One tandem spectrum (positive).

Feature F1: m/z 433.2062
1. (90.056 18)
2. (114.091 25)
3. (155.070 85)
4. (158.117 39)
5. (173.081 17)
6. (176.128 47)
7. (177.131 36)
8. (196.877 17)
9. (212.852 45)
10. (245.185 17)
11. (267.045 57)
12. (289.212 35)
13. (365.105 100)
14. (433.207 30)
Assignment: Ion formula probably C20H33O10+. A better scan would help confirm this. Much of the strong signal is not assigned to this ion. RT 19 s.

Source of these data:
Organism: Homo sapiens
Acquired on: Q Exactive
Preparation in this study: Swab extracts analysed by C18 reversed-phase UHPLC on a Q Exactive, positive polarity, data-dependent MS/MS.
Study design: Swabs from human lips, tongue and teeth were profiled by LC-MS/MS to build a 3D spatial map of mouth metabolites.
Material: mouth swab
Method: C18 RP-UHPLC, Q Exactive, positive mode
Project: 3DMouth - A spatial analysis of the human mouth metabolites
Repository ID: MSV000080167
